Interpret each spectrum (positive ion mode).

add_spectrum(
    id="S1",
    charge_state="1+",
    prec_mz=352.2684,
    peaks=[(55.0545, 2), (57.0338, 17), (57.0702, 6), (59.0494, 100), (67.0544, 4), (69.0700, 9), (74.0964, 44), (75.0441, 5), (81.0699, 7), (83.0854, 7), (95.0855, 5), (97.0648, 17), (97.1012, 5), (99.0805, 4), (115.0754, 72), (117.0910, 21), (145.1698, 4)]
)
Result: Ranked ion formulas (unconfirmed): C17H38NO6+, score 0.83. Under C17H38NO6+: peaks explained: 117.0910 C6H13O2+, 115.0754 C6H11O2+, 99.0805 C6H11O+, 97.1012 C7H13+, 97.0648 C6H9O+, 95.0855 C7H11+, 83.0854 C6H11+, 81.0699 C6H9+, 75.0441 C3H7O2+, 69.0700 C5H9+, 59.0494 C3H7O+, 57.0702 C4H9+, 57.0338 C3H5O+. It comes off at 4.3 min.

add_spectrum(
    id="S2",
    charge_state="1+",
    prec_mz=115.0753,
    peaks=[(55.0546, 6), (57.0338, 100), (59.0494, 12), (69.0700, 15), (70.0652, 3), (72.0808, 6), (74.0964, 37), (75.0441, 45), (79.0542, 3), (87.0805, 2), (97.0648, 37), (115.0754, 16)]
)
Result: C6H11O2+; most likely C6H10O2 as [M+H]+. No structure assigned. It comes off at 4.4 min.
Peaks:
m/z 55.0546 C4H7+ (loss of C2H4O2)
m/z 57.0338 C3H5O+ (loss of C3H6O)
m/z 59.0494 C3H7O+ (loss of C3H4O)
m/z 69.0700 C5H9+ (loss of CH2O2)
m/z 75.0441 C3H7O2+ (loss of C3H4)
m/z 97.0648 C6H9O+ (loss of H2O)
m/z 115.0754 C6H11O2+ (precursor)

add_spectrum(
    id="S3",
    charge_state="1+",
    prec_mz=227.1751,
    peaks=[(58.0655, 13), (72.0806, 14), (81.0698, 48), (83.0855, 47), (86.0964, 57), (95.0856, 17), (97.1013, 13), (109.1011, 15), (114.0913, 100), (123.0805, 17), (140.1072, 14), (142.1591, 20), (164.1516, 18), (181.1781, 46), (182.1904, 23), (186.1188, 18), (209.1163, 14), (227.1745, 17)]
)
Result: Ion formula probably C12H23N2O2+. It comes off at 5.2 min.
Peaks:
m/z 58.0655 C3H8N+ (loss of C9H15NO2)
m/z 72.0806 C4H10N+ (loss of C8H13NO2)
m/z 81.0698 C6H9+ (loss of C6H14N2O2)
m/z 83.0855 C6H11+ (loss of C6H12N2O2)
m/z 86.0964 C5H12N+ (loss of C7H11NO2)
m/z 95.0856 C7H11+ (loss of C5H12N2O2)
m/z 97.1013 C7H13+ (loss of C5H10N2O2)
m/z 109.1011 C8H13+ (loss of C4H10N2O2)
m/z 114.0913 C6H12NO+ (loss of C6H11NO)
m/z 123.0805 C8H11O+ (loss of C4H12N2O)
m/z 140.1072 C8H14NO+ (loss of C4H9NO)
m/z 142.1591 C9H20N+ (loss of C3H3NO2)
m/z 227.1745 C12H23N2O2+ (precursor)

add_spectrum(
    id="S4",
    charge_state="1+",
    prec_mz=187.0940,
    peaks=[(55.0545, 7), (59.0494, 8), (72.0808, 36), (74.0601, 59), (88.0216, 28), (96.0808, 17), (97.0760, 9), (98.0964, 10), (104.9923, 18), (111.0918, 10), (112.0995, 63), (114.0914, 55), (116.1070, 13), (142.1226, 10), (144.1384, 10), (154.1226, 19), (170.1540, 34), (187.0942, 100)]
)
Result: Ion formula probably C8H12N4Na+. This ion alone may not settle the call. The spectrum may be mixed. It comes off at 5.3 min.

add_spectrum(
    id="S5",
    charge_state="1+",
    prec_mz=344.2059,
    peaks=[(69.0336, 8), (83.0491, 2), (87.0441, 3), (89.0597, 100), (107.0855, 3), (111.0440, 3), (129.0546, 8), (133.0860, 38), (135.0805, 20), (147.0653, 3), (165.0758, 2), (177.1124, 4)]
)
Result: Ion formula probably C17H30NO6+. This scan alone may not settle the call. It comes off at 5.3 min.
Peaks:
m/z 69.0336 C4H5O+
m/z 89.0597 C4H9O2+
m/z 129.0546 C6H9O3+
m/z 133.0860 C6H13O3+
m/z 135.0805 C9H11O+

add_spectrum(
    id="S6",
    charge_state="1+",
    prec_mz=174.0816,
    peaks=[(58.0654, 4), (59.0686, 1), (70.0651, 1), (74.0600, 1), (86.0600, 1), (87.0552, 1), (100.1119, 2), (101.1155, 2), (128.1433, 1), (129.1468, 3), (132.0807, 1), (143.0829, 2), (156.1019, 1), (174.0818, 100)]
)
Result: Small ions: 100.1119 C6H14N+. It comes off at 5.4 min.

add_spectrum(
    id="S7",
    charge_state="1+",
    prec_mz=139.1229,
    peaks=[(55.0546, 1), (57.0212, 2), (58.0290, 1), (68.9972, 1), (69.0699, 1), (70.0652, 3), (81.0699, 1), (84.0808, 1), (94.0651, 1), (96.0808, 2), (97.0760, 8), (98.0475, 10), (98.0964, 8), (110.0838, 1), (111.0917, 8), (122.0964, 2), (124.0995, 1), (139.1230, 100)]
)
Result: Ion formula C8H15N2+; adduct and structure open. It comes off at 5.9 min.
Peaks:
m/z 55.0546 C4H7+ (loss of C4H8N2)
m/z 69.0699 C5H9+ (loss of C3H6N2)
m/z 70.0652 C4H8N+ (loss of C4H7N)
m/z 81.0699 C6H9+ (loss of C2H6N2)
m/z 84.0808 C5H10N+ (loss of C3H5N)
m/z 94.0651 C6H8N+ (loss of C2H7N)
m/z 96.0808 C6H10N+ (loss of C2H5N)
m/z 97.0760 C5H9N2+ (loss of C3H6)
m/z 98.0964 C6H12N+ (loss of C2H3N)
m/z 111.0917 C6H11N2+ (loss of C2H4)
m/z 122.0964 C8H12N+ (loss of NH3)
m/z 139.1230 C8H15N2+ (precursor)

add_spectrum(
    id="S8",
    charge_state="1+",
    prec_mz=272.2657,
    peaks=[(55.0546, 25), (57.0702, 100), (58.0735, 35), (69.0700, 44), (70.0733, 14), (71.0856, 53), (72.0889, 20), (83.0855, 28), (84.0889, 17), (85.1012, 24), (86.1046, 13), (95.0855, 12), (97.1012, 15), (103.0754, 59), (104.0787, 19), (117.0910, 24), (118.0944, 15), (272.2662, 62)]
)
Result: C17H35O2+; most likely C17H34O2 as [M+H]+. No structure assigned. Likely class: Fatty Acyls. The selected precursor is its M+1 isotope peak. It comes off at 5.9 min.

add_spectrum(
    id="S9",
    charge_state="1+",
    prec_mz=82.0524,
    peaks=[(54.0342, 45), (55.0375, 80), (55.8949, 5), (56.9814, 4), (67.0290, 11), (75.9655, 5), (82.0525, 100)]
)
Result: Small ions: 67.0290 C3H3N2+, 54.0342 C3H4N+. It comes off at 5.9 min.

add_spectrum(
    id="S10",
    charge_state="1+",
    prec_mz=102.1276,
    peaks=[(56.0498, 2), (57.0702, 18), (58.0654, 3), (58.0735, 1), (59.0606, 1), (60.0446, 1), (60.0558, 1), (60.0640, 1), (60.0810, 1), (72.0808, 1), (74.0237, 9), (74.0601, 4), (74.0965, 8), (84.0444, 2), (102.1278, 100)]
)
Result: C6H16N+; most likely C6H15N as [M+H]+. No structure assigned. Likely class: Organonitrogen compounds. It comes off at 6.2 min.
Candidates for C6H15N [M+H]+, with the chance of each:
Triethylamine, CCN(CC)CC, p=46%
N,N-dimethylbutylamine, CCCCN(C)C, p=10%
something else, p=44%
Peaks:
m/z 57.0702 C4H9+ (loss of C2H7N)
m/z 58.0654 C3H8N+ (loss of C3H8)
m/z 72.0808 C4H10N+ (loss of C2H6)
m/z 74.0965 C4H12N+ (loss of C2H4)
m/z 102.1278 C6H16N+ (precursor)

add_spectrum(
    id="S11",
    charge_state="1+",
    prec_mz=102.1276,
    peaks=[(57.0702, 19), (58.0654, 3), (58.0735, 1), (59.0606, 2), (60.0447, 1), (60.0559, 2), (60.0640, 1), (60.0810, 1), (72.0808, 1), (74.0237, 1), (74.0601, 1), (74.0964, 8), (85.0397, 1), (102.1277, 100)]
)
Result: C6H16N+; most likely C6H15N as [M+H]+. No structure assigned. Likely class: Organonitrogen compounds. It comes off at 7.5 min.
Candidates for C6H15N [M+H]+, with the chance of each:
Triethylamine, CCN(CC)CC, p=46%
N,N-dimethylbutylamine, CCCCN(C)C, p=10%
something else, p=44%
Peaks:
m/z 57.0702 C4H9+ (loss of C2H7N)
m/z 58.0654 C3H8N+ (loss of C3H8)
m/z 60.0810 C3H10N+ (loss of C3H6)
m/z 72.0808 C4H10N+ (loss of C2H6)
m/z 74.0964 C4H12N+ (loss of C2H4)
m/z 102.1277 C6H16N+ (precursor)

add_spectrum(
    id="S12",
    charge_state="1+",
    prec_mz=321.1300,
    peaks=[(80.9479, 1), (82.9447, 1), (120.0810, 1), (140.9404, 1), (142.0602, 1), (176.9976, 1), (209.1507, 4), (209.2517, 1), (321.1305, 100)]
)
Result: Small ions: 120.0810 C8H10N+. Often a marker: 120.0810 (phenylalanine immonium); isomers are possible. It comes off at 9.0 min.

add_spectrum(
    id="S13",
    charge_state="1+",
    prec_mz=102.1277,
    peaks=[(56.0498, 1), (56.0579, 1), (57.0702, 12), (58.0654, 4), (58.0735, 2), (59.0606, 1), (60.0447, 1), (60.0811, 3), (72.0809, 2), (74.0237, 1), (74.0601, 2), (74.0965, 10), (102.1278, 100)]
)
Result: C6H16N+; most likely C6H15N as [M+H]+. No structure assigned. It comes off at 9.6 min.
Candidates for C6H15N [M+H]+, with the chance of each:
Triethylamine, CCN(CC)CC, p=46%
N,N-dimethylbutylamine, CCCCN(C)C, p=10%
something else, p=44%
Peaks:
m/z 57.0702 C4H9+ (loss of C2H7N)
m/z 58.0654 C3H8N+ (loss of C3H8)
m/z 60.0811 C3H10N+ (loss of C3H6)
m/z 72.0809 C4H10N+ (loss of C2H6)
m/z 74.0965 C4H12N+ (loss of C2H4)
m/z 102.1278 C6H16N+ (precursor)

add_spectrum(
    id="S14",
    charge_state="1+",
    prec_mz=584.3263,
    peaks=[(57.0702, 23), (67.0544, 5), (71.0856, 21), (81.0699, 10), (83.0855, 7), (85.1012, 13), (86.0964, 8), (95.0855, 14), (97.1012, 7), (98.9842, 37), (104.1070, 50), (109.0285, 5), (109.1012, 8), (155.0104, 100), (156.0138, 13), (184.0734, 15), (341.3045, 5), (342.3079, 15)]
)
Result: Likely the lipid LPI 18:0 (C27H53O12P, [M+H-H2O]+). The selected precursor is its M+1 isotope peak. It comes off at 11.7 min.

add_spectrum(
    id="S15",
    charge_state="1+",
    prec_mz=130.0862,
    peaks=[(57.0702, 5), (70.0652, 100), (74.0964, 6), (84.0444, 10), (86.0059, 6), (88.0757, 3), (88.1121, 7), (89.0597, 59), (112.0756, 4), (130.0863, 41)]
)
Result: Ion formula C6H12NO2+; adduct and structure open. This scan alone may not settle the call. It comes off at 11.8 min.
Peaks:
m/z 57.0702 C4H9+ (loss of C2H3NO2)
m/z 70.0652 C4H8N+ (loss of C2H4O2)
m/z 74.0964 C4H12N+ (loss of C2O2)
m/z 84.0444 C4H6NO+ (loss of C2H6O)
m/z 89.0597 C4H9O2+ (loss of C2H3N)
m/z 130.0863 C6H12NO2+ (precursor)

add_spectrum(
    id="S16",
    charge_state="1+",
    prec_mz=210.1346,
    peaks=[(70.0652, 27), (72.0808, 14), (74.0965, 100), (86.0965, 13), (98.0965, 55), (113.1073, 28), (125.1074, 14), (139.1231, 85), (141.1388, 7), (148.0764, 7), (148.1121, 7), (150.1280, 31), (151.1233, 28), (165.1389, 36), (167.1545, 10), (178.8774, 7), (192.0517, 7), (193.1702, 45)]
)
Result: Ion formula probably C9H16N5O+. It comes off at 12.0 min.
Peaks:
m/z 70.0652 C4H8N+ (loss of C5H8N4O)
m/z 72.0808 C4H10N+ (loss of C5H6N4O)
m/z 74.0965 C4H12N+ (loss of C5H4N4O)
m/z 86.0965 C5H12N+ (loss of C4H4N4O)
m/z 98.0965 C6H12N+ (loss of C3H4N4O)
m/z 113.1073 C6H13N2+ (loss of C3H3N3O)
m/z 125.1074 C7H13N2+ (loss of C2H3N3O)
m/z 139.1231 C8H15N2+ (loss of CHN3O)

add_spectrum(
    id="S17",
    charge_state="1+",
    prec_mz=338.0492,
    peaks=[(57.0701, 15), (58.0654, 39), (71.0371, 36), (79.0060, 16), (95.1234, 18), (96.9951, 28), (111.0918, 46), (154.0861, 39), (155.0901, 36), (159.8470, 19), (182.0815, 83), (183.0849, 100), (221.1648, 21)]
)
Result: Small ions: 111.0918 C6H11N2+, 58.0654 C3H8N+, 57.0701 C4H9+. It comes off at 12.0 min.

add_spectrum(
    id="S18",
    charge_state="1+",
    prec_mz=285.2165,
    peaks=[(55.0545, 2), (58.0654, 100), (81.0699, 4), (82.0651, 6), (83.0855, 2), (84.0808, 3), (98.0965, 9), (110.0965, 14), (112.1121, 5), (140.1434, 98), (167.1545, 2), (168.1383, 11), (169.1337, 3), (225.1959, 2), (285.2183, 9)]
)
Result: Ion formula probably C15H29N2O3+. It comes off at 12.1 min.
Peaks:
m/z 58.0654 C3H8N+
m/z 81.0699 C6H9+
m/z 82.0651 C5H8N+
m/z 98.0965 C6H12N+ (loss of C9H17NO3)
m/z 110.0965 C7H12N+ (loss of C8H17NO3)
m/z 112.1121 C7H14N+ (loss of C8H15NO3)
m/z 140.1434 C9H18N+ (loss of C6H11NO3)
m/z 168.1383 C10H18NO+ (loss of C5H11NO2)
m/z 285.2183 C15H29N2O3+ (precursor)

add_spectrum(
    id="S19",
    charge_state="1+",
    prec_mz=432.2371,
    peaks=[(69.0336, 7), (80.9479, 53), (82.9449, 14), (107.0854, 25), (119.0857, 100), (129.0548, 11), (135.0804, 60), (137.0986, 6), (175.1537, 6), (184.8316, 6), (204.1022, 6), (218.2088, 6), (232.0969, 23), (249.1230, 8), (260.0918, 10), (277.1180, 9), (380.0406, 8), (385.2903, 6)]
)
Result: Ion formula probably C24H34NO6+. It comes off at 12.2 min.
Peaks:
m/z 69.0336 C4H5O+
m/z 107.0854 C8H11+
m/z 119.0857 C9H11+
m/z 129.0548 C6H9O3+
m/z 135.0804 C9H11O+
m/z 204.1022 C12H14NO2+
m/z 232.0969 C13H14NO3+
m/z 260.0918 C14H14NO4+ (loss of C10H20O2)

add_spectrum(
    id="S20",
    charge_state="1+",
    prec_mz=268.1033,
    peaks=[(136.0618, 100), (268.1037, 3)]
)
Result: Likely Adenosine, Nc1ncnc2c1ncn2C1OC(CO)C(O)C1O (C10H13N5O4, [M+H]+). This scan alone may not settle the call. It comes off at 12.2 min.
Candidates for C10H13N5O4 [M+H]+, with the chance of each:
Adenosine, Nc1ncnc2c1ncn2C1OC(CO)C(O)C1O, p=85%
something else, p=15%
Peaks:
m/z 136.0618 C5H6N5+ protonated adenine
m/z 268.1037 C10H14N5O4+ (precursor)

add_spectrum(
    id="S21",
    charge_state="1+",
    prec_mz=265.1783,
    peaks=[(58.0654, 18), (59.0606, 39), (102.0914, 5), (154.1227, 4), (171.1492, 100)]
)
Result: Small ions: 102.0914 C5H12NO+, 59.0606 C2H7N2+, 58.0654 C3H8N+. It comes off at 12.7 min.

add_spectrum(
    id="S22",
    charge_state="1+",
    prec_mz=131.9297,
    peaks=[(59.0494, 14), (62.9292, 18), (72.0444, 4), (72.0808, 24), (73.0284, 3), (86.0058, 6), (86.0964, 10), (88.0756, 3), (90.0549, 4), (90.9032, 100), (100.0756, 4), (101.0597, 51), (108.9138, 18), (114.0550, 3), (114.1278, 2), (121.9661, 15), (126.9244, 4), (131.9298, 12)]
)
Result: No annotation. It comes off at 12.8 min.

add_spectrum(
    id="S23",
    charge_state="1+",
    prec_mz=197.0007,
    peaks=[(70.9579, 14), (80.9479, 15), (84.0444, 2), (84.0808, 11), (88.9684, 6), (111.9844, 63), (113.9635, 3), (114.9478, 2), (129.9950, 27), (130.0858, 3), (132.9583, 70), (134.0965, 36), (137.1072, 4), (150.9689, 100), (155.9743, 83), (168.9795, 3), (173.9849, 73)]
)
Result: Likely inorganic or metal-containing ion. It comes off at 13.1 min.

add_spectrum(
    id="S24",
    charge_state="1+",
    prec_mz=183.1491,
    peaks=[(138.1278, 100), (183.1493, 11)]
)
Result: Ion formula probably C10H19N2O+. This ion alone may not settle the call. It comes off at 13.4 min.
Peaks:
m/z 138.1278 C9H16N+ (loss of CH3NO)
m/z 183.1493 C10H19N2O+ (precursor)

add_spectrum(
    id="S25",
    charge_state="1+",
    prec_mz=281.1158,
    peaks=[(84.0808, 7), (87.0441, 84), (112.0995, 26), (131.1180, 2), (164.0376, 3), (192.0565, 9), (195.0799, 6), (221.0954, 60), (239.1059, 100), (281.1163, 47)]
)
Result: Likely 2-[4-(2-acetyloxyethyl)piperazin-1-yl]ethanesulfonic acid, CC(=O)OCCN1CCN(CCS(=O)(=O)O)CC1 (C10H20N2O5S, [M+H]+). Likely class: Diazinanes. It comes off at 13.6 min.
Candidates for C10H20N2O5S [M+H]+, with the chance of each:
2-[4-(2-acetyloxyethyl)piperazin-1-yl]ethanesulfonic acid, CC(=O)OCCN1CCN(CCS(=O)(=O)O)CC1, p=73%
something else, p=27%
Peaks:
m/z 84.0808 C5H10N+ (loss of C5H11NO5S)
m/z 87.0441 C4H7O2+ (loss of C6H14N2O3S)
m/z 195.0799 C6H15N2O3S+ (loss of C4H6O2)
m/z 221.0954 C8H17N2O3S+ (loss of C2H4O2)
m/z 239.1059 C8H19N2O4S+ (loss of C2H2O)
m/z 281.1163 C10H21N2O5S+ (precursor)

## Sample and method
Organism: Mus musculus
Instrument: Thermo Exactive Plus Orbitrap
Run details: material: bone marrow-derived macrophages; genotype: wild type; time: 9 h; treatment: medium control (no LPS, complete medium); method: HILIC, positive mode; chromatography: HILIC; XBridge BEH Amide (150 x 2.1mm, 2.5um)
Data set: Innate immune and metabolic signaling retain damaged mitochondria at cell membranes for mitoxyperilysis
